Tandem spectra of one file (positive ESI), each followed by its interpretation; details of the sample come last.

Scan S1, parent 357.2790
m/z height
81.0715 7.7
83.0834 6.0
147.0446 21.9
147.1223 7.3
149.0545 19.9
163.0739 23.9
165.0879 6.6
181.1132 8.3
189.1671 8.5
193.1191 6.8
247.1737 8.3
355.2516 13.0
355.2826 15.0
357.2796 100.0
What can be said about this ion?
The ion is C24H37O2+. A better scan would help confirm this. tR 294 s.

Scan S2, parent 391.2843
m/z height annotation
135.1170 8.6 C10H15+
147.1168 9.6 C11H15+
161.1314 10.2 C12H17+
201.1622 7.2 C15H21+
215.1780 10.9 C16H23+
309.2578 24.1 C23H33+
327.2665 32.0 C23H35O+
328.2690 8.9
337.2533 28.3 C24H33O+
355.2621 71.1 C24H35O2+
356.2661 14.6
373.2732 100.0 C24H37O3+
374.2773 20.2
391.2838 32.3 precursor
Annotation?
[M+H]+ of C24H38O4; best candidate, uncertain: 12-Ketolithocholic acid, CC(CCC(=O)O)C1CCC2C3CCC4CC(O)CCC4(C)C3CC(=O)C12C. Likely class: Steroids and steroid derivatives. (p = 0.59). tR 284 s.
Structure candidates for C24H38O4 [M+H]+, most likely first: 0.59 12-Ketolithocholic acid, CC(CCC(=O)O)C1CCC2C3CCC4CC(O)CCC4(C)C3CC(=O)C12C; 0.07 CC(CCC(=O)O)C1CCC2C3CCC4CCCCC4(C)C3C(=O)C(O)C12C; 0.04 3beta-Hydroxy-11-oxo-5beta-cholan-24-oic Acid, CC(CCC(=O)O)C1CCC2C3CCC4CC(O)CCC4(C)C3C(=O)CC12C; 0.04 3a,7k-chenodeoxy-cholic-acid, CC(CCC(=O)O)C1CCC2C3C(=O)CC4CC(O)CCC4(C)C3CCC12C; 0.04 7beta-Hydroxy-12-oxo-5beta-cholan-24-oic Acid, CC(CCC(=O)O)C1CCC2C3C(O)CC4CCCCC4(C)C3CC(=O)C12C; 0.22 not listed

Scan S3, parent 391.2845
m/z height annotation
147.1157 11.1 C11H15+
173.1328 5.8 C13H17+
215.1809 11.8
309.2589 13.3
310.2614 5.4
327.2682 35.8 C23H35O+
328.2715 8.6
337.2509 21.9 C24H33O+
338.2577 6.2
355.2634 70.9 C24H35O2+
356.2654 16.0
373.2726 100.0 C24H37O3+
374.2798 26.3 C24H38O3+•
391.2846 31.2 precursor
What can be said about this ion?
[M+H]+ of C24H38O4; best candidate, uncertain: 12-Ketolithocholic acid, CC(CCC(=O)O)C1CCC2C3CCC4CC(O)CCC4(C)C3CC(=O)C12C. (p = 0.59). tR 286 s.
Structure candidates for C24H38O4 [M+H]+, most likely first: 0.59 12-Ketolithocholic acid, CC(CCC(=O)O)C1CCC2C3CCC4CC(O)CCC4(C)C3CC(=O)C12C; 0.07 CC(CCC(=O)O)C1CCC2C3CCC4CCCCC4(C)C3C(=O)C(O)C12C; 0.04 3beta-Hydroxy-11-oxo-5beta-cholan-24-oic Acid, CC(CCC(=O)O)C1CCC2C3CCC4CC(O)CCC4(C)C3C(=O)CC12C; 0.04 3a,7k-chenodeoxy-cholic-acid, CC(CCC(=O)O)C1CCC2C3C(=O)CC4CC(O)CCC4(C)C3CCC12C; 0.04 7beta-Hydroxy-12-oxo-5beta-cholan-24-oic Acid, CC(CCC(=O)O)C1CCC2C3C(O)CC4CCCCC4(C)C3CC(=O)C12C; 0.22 not listed

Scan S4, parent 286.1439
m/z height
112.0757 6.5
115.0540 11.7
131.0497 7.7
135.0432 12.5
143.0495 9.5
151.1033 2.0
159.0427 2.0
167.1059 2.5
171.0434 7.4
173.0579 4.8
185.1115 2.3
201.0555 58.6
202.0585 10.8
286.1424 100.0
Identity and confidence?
The ion is C17H20NO3+. A better scan would help confirm this. tR 289 s.

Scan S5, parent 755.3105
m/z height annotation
181.1044 1.9
195.1167 3.9 C15H15+
253.1605 3.4
313.1771 2.2 C18H26NaO3+
365.1426 1.8
455.2045 2.5 C24H32NaO7+
515.2334 2.7 C21H39O14+
575.2436 5.1 C28H40NaO11+
576.2411 2.7 C26H40O14+•
635.2666 8.6
636.2773 2.4 C32H44O13+•
695.2913 16.2 C34H47O15+
696.2948 7.1
755.3100 100.0 precursor
Best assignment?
Best ion formula, uncertain: C34H52NaO17+. A better scan would help confirm this. (p = 0.89). tR 287 s.

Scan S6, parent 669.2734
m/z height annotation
169.0992 12.5
227.1423 16.1 C16H19O+
337.1053 20.0
338.1106 10.1
353.0959 13.8
369.1646 5.9 C20H26NaO5+
429.1956 5.9 C17H33O12+
430.1945 5.1 C22H31NaO7+•
489.2112 8.1
549.2319 15.4
550.2380 4.2
609.2513 23.1
610.2577 7.7
669.2722 100.0 precursor
Best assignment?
Best ion formula, uncertain: C30H46NaO15+. (p = 0.69). tR 276 s.

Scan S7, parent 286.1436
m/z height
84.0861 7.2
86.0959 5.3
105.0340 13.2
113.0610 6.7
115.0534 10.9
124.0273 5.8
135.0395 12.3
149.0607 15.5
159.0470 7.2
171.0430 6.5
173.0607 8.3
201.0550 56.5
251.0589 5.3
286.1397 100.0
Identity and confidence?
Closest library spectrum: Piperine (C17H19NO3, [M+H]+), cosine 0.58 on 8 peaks; too weak to name it. No confident formula. Low-mass fragments fit 115.0534 C9H7+, 86.0959 C5H12N+. tR 290 s.

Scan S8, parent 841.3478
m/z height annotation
131.0862 4.7
181.1009 4.8 C14H13+
221.1297 4.9
279.1734 8.0 C20H23O+
339.1971 5.2
541.2464 5.8
601.2647 5.3 C23H46NaO16+
661.2861 4.9
721.3046 8.4
722.3155 5.4 C36H50O15+•
781.3256 21.4
782.3278 9.4
783.3275 4.5
841.3463 100.0 precursor
Identity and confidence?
Best ion formula, uncertain: C38H58NaO19+. A better scan would help confirm this. (p = 0.81). tR 298 s.

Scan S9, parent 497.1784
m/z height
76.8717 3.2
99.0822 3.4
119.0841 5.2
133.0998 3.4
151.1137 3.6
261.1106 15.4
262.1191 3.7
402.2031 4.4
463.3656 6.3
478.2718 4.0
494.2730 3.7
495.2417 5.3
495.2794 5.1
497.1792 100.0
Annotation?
Best ion formula, uncertain: C25H30NaO9+. A better scan would help confirm this. tR 292 s.

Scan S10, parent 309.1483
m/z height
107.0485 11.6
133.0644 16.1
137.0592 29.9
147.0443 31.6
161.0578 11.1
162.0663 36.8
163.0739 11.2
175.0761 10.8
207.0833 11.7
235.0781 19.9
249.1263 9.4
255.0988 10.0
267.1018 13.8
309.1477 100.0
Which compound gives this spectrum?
Likely formula C20H20O3 ([M+H]+, ion C20H21O3+). tR 279 s.

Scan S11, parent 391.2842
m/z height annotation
147.1178 8.7
161.1320 8.4 C12H17+
199.1476 5.8 C15H19+
201.1653 8.2
215.1791 8.5 C16H23+
309.2563 16.7 C23H33+
327.2672 31.1 C23H35O+
328.2716 8.0
337.2517 15.3 C24H33O+
355.2628 68.5 C24H35O2+
356.2646 13.8
373.2735 100.0 C24H37O3+
374.2773 26.0
391.2836 32.8 precursor
What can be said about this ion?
[M+H]+ of C24H38O4; best candidate, uncertain: 12-Ketolithocholic acid, CC(CCC(=O)O)C1CCC2C3CCC4CC(O)CCC4(C)C3CC(=O)C12C. (p = 0.59). tR 285 s.
Structure candidates for C24H38O4 [M+H]+, most likely first: 0.59 12-Ketolithocholic acid, CC(CCC(=O)O)C1CCC2C3CCC4CC(O)CCC4(C)C3CC(=O)C12C; 0.07 CC(CCC(=O)O)C1CCC2C3CCC4CCCCC4(C)C3C(=O)C(O)C12C; 0.04 3beta-Hydroxy-11-oxo-5beta-cholan-24-oic Acid, CC(CCC(=O)O)C1CCC2C3CCC4CC(O)CCC4(C)C3C(=O)CC12C; 0.04 3a,7k-chenodeoxy-cholic-acid, CC(CCC(=O)O)C1CCC2C3C(=O)CC4CC(O)CCC4(C)C3CCC12C; 0.04 7beta-Hydroxy-12-oxo-5beta-cholan-24-oic Acid, CC(CCC(=O)O)C1CCC2C3C(O)CC4CCCCC4(C)C3CC(=O)C12C; 0.22 not listed

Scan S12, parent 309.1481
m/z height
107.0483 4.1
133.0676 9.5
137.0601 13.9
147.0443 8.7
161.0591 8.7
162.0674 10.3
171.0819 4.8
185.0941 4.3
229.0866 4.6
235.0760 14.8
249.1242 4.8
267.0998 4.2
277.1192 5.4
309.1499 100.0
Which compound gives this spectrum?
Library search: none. No confident formula. Losses from the precursor: C3H6 to 267.0998. Low-mass fragments fit 137.0601 C8H9O2+. tR 279 s.

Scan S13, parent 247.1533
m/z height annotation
89.0229 100.0 C3H5O3+
90.0286 4.8
99.0083 7.5 C4H3O3+
107.0337 3.5
117.0174 8.3 C4H5O4+
135.0283 6.5 C4H7O5+
145.0857 12.8 C7H13O3+
146.0922 3.6
159.1241 3.6
173.0826 13.0
174.0876 4.3
191.0866 5.5
192.0932 3.6
210.9282 3.6
Which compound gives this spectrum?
Best ion formula, uncertain: C12H23O5+. A better scan would help confirm this. (p = 0.69). tR 283 s.
Structure candidates for C12H22O5 [M+H]+, most likely first: 0.21 butyl 2-(2-butoxy-2-oxoethoxy)acetate, CCCCOC(=O)COCC(=O)OCCCC; 0.06 dibutyl (s)-malate, CCCCOC(=O)CC(O)C(=O)OCCCC; 0.73 not listed

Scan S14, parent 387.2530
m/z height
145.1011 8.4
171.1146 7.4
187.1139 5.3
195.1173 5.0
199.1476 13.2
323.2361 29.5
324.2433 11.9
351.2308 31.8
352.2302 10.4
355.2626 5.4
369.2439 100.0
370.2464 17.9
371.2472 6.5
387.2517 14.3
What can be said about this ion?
The ion is C24H35O4+. A better scan would help confirm this. tR 290 s.

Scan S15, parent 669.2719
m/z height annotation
141.0719 6.3
169.1028 8.1
227.1446 9.3
337.1031 25.9
338.1068 7.5
353.0986 21.5
369.1700 3.6
429.1863 7.5 C22H30NaO7+
489.2074 4.5 C24H34NaO9+
549.2303 10.0
550.2424 4.6 C28H38O11+•
609.2540 22.3 C30H41O13+
610.2523 9.0
669.2709 100.0 precursor
Which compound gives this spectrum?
Best ion formula, uncertain: C30H46NaO15+. A better scan would help confirm this. (p = 0.81). tR 275 s.

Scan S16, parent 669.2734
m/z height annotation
131.0846 4.2 C10H11+
167.0886 4.8
169.0995 10.5
227.1413 9.6 C16H19O+
287.1617 4.4 C16H24NaO3+
337.1057 13.0 C20H17O5+
338.1092 6.1
353.1006 10.7 C20H17O6+
369.1681 5.7 C20H26NaO5+
489.2199 10.5
549.2294 29.8
609.2527 29.1
610.2557 16.1 C28H43NaO13+•
669.2741 100.0 precursor
Annotation?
Best ion formula, uncertain: C30H46NaO15+. A better scan would help confirm this. (p = 0.80). tR 277 s.

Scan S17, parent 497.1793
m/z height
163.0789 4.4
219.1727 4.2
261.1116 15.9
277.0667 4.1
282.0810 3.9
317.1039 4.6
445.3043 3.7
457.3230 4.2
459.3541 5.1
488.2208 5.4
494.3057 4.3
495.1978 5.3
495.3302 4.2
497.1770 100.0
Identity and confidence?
Best ion formula, uncertain: C25H30NaO9+. A better scan would help confirm this. tR 291 s.

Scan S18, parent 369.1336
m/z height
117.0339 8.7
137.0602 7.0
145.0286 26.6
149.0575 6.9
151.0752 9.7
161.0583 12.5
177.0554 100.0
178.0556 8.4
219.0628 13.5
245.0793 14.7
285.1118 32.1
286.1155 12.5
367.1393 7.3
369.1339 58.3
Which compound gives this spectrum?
The ion is C21H21O6+. A better scan would help confirm this. tR 295 s.

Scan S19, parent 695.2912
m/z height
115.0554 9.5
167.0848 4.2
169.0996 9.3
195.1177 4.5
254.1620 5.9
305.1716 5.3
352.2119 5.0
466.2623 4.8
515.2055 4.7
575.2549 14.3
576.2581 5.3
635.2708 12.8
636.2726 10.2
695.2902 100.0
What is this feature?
The ion is C32H48NaO15+. A better scan would help confirm this. tR 286 s.

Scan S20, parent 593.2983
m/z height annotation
146.0602 92.4 C9H8NO+
182.1553 60.1
203.0806 90.4 C11H11N2O2+
210.1480 27.8 C12H20NO2+
236.1069 58.8 C16H14NO+
282.1134 37.2 C20H14N2+•
307.0952 83.9
329.2205 40.4 C20H29N2O2+
337.1006 23.8 C15H17N2O7+
355.2037 25.6 C26H27O+
384.1519 34.8 C29H20O+•
412.2190 37.9 C20H32N2O7+•
591.4056 25.8
593.2916 100.0 precursor
What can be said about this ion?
Best ion formula, uncertain: C32H41N4O7+. (p = 0.63). tR 291 s.

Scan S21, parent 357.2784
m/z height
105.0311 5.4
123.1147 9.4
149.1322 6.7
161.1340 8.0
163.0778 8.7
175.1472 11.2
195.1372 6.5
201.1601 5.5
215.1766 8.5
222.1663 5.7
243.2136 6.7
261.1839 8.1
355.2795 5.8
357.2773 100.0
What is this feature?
The ion is C24H37O2+. tR 291 s.

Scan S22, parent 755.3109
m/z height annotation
195.1149 3.1
253.1602 3.4
254.1600 3.6
313.1751 2.3 C18H26NaO3+
365.1323 2.9 C29H17+
455.2005 1.9 C24H32NaO7+
456.1958 1.8
515.2284 2.7 C19H40NaO14+
575.2461 4.1 C28H40NaO11+
576.2548 2.0 C28H41NaO11+•
635.2656 7.5
695.2849 12.0 C32H48NaO15+
696.2913 5.7
755.3110 100.0 precursor
Annotation?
Best ion formula, uncertain: C34H52NaO17+. (p = 0.67). tR 288 s.

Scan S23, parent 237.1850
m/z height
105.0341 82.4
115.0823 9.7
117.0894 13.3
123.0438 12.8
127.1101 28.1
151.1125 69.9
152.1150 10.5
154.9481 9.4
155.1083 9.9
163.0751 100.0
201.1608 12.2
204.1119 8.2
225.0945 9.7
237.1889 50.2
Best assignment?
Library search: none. No confident formula. Low-mass fragments fit 123.0438 C7H7O2+. tR 279 s.

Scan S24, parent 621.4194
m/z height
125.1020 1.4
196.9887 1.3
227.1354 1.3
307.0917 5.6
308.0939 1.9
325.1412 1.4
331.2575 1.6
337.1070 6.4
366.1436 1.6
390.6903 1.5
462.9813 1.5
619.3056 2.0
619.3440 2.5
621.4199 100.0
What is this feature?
Best ion formula, uncertain: C30H62NaO11+. This ion alone may not settle the call. tR 295 s.

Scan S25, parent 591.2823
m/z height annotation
118.0656 20.1 C8H8N+
146.0598 77.7 C9H8NO+
180.1369 23.1 C11H18NO+
203.0811 71.9 C11H11N2O2+
208.1373 33.3
223.0759 14.2 C15H11O2+
236.1059 33.7 C16H14NO+
277.1801 19.8 C17H25O3+
282.1103 20.3
337.1084 12.3 C23H15NO2+•
353.0972 16.3
384.1555 58.3
385.1507 18.4 C19H21N4O5+
591.2816 100.0 precursor
Annotation?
Best ion formula, uncertain: C32H39N4O7+. (p = 0.54). tR 276 s.

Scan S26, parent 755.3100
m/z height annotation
195.1152 3.9 C15H15+
196.1165 2.1
253.1574 6.5 C18H21O+
254.1628 3.4 C16H23NaO+•
365.1401 3.1 C13H26NaO10+
395.1843 2.1 C24H27O5+
455.2028 3.2 C24H32NaO7+
515.2196 4.3
575.2484 2.1 C21H44NaO16+
576.2388 2.4
635.2687 7.9
695.2858 15.3 C32H48NaO15+
696.2932 7.3
755.3087 100.0 precursor
Best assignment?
Best ion formula, uncertain: C34H52NaO17+. A better scan would help confirm this. (p = 0.88). tR 286 s.

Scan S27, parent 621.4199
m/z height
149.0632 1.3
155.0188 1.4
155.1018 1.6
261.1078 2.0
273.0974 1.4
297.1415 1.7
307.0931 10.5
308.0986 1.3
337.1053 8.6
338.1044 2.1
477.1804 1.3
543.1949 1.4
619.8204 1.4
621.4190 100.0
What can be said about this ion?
Best ion formula, uncertain: C30H62NaO11+. This ion alone may not settle the call. tR 294 s.

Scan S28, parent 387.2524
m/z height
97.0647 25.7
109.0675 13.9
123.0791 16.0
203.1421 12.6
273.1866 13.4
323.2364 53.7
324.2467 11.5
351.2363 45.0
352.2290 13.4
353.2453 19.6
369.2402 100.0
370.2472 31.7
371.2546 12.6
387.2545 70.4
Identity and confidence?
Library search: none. No confident formula. Losses from the precursor: H2O to 369.2402, CH2O2 + H2O to 323.2364. Low-mass fragments fit 97.0647 C6H9O+. tR 277 s.

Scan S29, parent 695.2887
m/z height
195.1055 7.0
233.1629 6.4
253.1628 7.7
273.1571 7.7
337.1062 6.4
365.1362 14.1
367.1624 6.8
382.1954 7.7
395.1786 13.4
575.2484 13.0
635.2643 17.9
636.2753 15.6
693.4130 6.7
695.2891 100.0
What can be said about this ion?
The ion is C32H48NaO15+. A better scan would help confirm this. tR 287 s.

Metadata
Sample origin: Homo sapiens
Mass spectrometer: maXis
Material: feces
Data set: Danone fermentation study
